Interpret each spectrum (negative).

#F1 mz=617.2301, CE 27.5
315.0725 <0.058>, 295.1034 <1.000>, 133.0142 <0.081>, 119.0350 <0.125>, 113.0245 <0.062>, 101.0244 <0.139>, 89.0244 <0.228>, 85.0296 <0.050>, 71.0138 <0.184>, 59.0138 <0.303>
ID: Fragments with one fitting formula: 113.0245 C5H5O3-, 101.0244 C4H5O3-, 89.0244 C3H5O3-, 71.0138 C3H3O2-, 59.0138 C2H3O2-. Commonly read as 89.0244 (lactate), though other structures fit.

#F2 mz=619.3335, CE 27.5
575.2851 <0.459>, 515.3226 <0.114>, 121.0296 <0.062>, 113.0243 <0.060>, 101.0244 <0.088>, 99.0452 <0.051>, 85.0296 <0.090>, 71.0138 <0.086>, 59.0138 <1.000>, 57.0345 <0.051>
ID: Fragments with one fitting formula: 113.0243 C5H5O3-, 101.0244 C4H5O3-, 99.0452 C5H7O2-, 85.0296 C4H5O2-, 71.0138 C3H3O2-, 59.0138 C2H3O2-, 57.0345 C3H5O-.

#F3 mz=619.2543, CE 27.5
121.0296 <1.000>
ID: Ion C35H39O10-, likely [M-H]- of C35H40O10; structure open. Estimated probability 0.87.
Peak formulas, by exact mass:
  121.0296: C7H5O2-

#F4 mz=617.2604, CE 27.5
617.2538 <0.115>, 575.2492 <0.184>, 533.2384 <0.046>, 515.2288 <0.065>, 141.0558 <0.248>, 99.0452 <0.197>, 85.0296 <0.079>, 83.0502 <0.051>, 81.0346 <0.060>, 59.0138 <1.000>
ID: Best ion formula, uncertain: C32H41O12-. Estimated probability 0.84.
Peak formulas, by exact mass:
  59.0138: C2H3O2-
  81.0346: C5H5O-
  83.0502: C5H7O-
  85.0296: C4H5O2-
  99.0452: C5H7O2-
  141.0558: C7H9O3-
  515.2288: C28H35O9-

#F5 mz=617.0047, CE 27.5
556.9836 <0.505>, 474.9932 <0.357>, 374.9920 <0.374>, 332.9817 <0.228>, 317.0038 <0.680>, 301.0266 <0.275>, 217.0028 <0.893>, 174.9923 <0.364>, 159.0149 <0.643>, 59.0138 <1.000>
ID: Losses from the precursor: C2H4O2 to 556.9836. Fragments with one fitting formula: 59.0138 C2H3O2-.

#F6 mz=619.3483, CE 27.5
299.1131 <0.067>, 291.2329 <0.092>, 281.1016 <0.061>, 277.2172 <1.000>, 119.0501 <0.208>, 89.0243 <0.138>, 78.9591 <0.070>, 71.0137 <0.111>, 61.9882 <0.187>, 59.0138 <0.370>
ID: Fragments with one fitting formula: 119.0501 C8H7O-, 89.0243 C3H5O3-, 71.0137 C3H3O2-, 59.0138 C2H3O2-.

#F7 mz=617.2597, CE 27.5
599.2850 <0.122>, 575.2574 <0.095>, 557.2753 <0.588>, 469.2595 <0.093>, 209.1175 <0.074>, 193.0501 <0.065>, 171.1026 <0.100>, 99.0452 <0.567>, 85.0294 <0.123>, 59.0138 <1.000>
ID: Best ion formula, uncertain: C32H41O12-. Estimated probability 0.69.
Peak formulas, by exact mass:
  59.0138: C2H3O2-
  85.0294: C4H5O2-
  99.0452: C5H7O2-
  171.1026: C9H15O3-
  469.2595: C28H37O6-

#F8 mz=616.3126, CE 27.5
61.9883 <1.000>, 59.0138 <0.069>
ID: Best ion formula, uncertain: C33H46NO10-. Estimated probability 0.52.
Peak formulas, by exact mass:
  59.0138: C2H3O2-

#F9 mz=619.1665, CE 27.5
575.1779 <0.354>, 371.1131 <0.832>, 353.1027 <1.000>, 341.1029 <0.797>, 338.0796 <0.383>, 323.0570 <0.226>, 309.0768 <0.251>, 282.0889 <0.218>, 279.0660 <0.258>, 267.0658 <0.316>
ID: Composition C29H31O15-; not identified further.

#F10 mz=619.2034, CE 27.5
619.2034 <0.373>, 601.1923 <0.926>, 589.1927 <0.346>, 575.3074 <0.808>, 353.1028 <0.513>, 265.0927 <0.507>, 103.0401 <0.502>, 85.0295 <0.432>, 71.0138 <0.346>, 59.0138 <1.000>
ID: Likely COc1cc(C2Oc3c(OC)cc(C=CC(=O)OCC4OC(OC(C)(C)C(=O)O)C(O)C(O)C4O)cc3C2CO)ccc1O or a close isomer (C30H36O14, [M-H]-). Estimated probability 0.77.
Candidates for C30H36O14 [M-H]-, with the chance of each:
  COc1cc(C2Oc3c(OC)cc(C=CC(=O)OCC4OC(OC(C)(C)C(=O)O)C(O)C(O)C4O)cc3C2CO)ccc1O: 12%
  something else: 88%
Peak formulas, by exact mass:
  59.0138: C2H3O2-
  71.0138: C3H3O2-
  85.0295: C4H5O2-
  103.0401: C4H7O3-
  265.0927: C10H17O8-
  589.1927: C29H33O13- (loss of CH2O)
  619.2034: C30H35O14- (precursor)

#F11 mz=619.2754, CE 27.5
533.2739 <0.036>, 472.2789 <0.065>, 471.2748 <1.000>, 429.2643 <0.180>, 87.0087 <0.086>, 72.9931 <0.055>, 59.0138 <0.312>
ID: Composition C32H43O12-; not identified further.

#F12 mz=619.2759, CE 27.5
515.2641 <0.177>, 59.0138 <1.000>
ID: Best ion formula, uncertain: C32H43O12-. Estimated probability 0.89.
Peak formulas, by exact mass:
  59.0138: C2H3O2-

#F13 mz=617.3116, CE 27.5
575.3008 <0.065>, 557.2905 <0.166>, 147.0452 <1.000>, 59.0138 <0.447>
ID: Best ion formula, uncertain: C37H45O8-. Estimated probability 0.87.
Peak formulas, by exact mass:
  59.0138: C2H3O2-
  147.0452: C9H7O2-

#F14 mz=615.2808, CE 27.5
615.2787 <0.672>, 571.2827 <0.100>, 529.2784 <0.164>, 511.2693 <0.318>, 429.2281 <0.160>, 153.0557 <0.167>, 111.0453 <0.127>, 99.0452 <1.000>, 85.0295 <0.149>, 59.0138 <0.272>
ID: Fragments with one fitting formula: 153.0557 C8H9O3-, 111.0453 C6H7O2-, 99.0452 C5H7O2-, 85.0295 C4H5O2-, 59.0138 C2H3O2-.

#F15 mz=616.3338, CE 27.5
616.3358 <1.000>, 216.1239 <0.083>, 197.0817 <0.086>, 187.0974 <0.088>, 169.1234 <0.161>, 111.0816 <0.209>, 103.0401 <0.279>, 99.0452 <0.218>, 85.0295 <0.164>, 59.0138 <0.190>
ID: Best ion formula, uncertain: C30H50NO12-. Estimated probability 0.73.
Peak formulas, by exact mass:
  59.0138: C2H3O2-
  85.0295: C4H5O2-
  99.0452: C5H7O2-
  103.0401: C4H7O3-
  111.0816: C7H11O-
  169.1234: C10H17O2-
  187.0974: C9H15O4-
  197.0817: C10H13O4-
  216.1239: C10H18NO4-
  616.3358: C30H50NO12- (precursor)

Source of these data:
Species named by the depositors: Melia azedarach
MS platform: Q Exactive
Dataset: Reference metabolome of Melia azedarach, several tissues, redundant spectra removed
